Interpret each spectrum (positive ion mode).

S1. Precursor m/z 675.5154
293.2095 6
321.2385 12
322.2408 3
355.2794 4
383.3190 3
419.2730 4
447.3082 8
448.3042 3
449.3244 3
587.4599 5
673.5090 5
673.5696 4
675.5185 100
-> Ion formula probably C39H72NaO7+. It comes off at 696 s.
Peak formulas, by exact mass: m/z 675.5185 precursor | m/z 587.4599 C35H64NaO5+ (C4H8O2 lost) | m/z 447.3082 C25H44NaO5+ | m/z 419.2730 C23H40NaO5+ | m/z 355.2794 C19H40NaO4+ | m/z 321.2385 C18H34NaO3+ | m/z 293.2095 C18H29O3+

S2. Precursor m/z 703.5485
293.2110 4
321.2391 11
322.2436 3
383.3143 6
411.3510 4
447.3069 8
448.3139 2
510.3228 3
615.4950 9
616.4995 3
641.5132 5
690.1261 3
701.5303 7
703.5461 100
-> Ion formula probably C41H76NaO7+. It comes off at 732 s.
Peak formulas, by exact mass: m/z 703.5461 precursor | m/z 447.3069 C25H44NaO5+ | m/z 383.3143 C23H43O4+ | m/z 321.2391 C18H34NaO3+ | m/z 293.2110 C18H29O3+

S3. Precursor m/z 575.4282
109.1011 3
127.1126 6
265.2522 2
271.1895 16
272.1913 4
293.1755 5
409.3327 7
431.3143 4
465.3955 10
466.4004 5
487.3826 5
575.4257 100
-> Ion formula C33H60NaO6+; adduct and structure open. A better scan would help confirm this. It comes off at 680 s.

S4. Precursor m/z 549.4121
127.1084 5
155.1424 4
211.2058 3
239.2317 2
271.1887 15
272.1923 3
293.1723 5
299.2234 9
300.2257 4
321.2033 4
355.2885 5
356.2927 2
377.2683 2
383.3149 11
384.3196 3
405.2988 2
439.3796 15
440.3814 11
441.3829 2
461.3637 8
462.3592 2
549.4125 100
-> Ion formula C31H58NaO6+; adduct and structure open. A better scan would help confirm this. It comes off at 678 s.

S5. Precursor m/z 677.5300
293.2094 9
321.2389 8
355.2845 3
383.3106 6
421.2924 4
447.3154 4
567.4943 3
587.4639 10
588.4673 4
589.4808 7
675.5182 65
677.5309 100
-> Ion formula probably C39H74NaO7+. It comes off at 702 s.

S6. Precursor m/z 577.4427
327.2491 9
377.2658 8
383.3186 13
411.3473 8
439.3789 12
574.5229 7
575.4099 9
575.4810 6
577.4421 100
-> Ion formula probably C33H62NaO6+. Estimated probability 0.54. It comes off at 703 s.
Peak formulas, by exact mass: m/z 577.4421 precursor | m/z 439.3789 C27H51O4+ | m/z 411.3473 C25H47O4+ | m/z 377.2658 C21H38NaO4+ | m/z 327.2491 C17H36NaO4+

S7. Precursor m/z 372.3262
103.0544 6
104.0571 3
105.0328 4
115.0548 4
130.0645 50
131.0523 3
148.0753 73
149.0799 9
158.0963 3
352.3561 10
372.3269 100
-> C25H42NO+; most likely C25H41NO as [M+H]+. No structure assigned. Estimated probability 0.82. It comes off at 575 s.
Possible structures for C25H41NO [M+H]+ (probability): N-hexadecyl-3-phenylprop-2-enamide, CCCCCCCCCCCCCCCCNC(=O)C=Cc1ccccc1 21% | CCCCCCCCCCCCCCCC[N+]([O-])=CC=Cc1ccccc1 (in silico) 15% | none of these 64%
Peak formulas, by exact mass: m/z 372.3269 precursor | m/z 148.0753 C9H10NO+ | m/z 130.0645 C9H8N+ | m/z 115.0548 C9H7+ | m/z 105.0328 C7H5O+ | m/z 103.0544 C8H7+

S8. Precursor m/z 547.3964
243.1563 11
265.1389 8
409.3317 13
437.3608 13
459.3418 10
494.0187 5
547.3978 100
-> Ion formula probably C31H56NaO6+. It comes off at 654 s.
Peak formulas, by exact mass: m/z 547.3978 precursor | m/z 459.3418 C27H48NaO4+ (C4H8O2 lost) | m/z 409.3317 C25H45O4+ | m/z 265.1389 C13H22NaO4+ | m/z 243.1563 C11H24NaO4+

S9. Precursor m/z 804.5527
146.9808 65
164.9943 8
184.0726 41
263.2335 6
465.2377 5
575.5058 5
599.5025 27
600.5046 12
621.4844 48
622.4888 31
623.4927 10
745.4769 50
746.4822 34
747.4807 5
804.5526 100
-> C44H80NNaO8P+; most likely C44H80NO8P as [M+Na]+. No structure assigned. Likely class: Glycerophospholipids. Estimated probability 0.83. It comes off at 581 s.
Peak formulas, by exact mass: m/z 804.5526 precursor | m/z 746.4822 C41H72NaO8P+• | m/z 745.4769 C41H71NaO8P+ (C3H9N lost) | m/z 622.4888 C35H70NNaO4P+ | m/z 599.5025 C39H67O4+ | m/z 263.2335 C16H32NaO+ | m/z 146.9808 C2H5NaO4P+

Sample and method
Source given for the study: food metagenome
Mass spectrometer: maXis
Preparation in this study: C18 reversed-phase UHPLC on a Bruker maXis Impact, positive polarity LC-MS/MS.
Method: maXis Impact C18 RP-UHPLC positive mode
Material: eggs benedict, egg white
Setting: food
Data set: GFOP CMI workshop test data
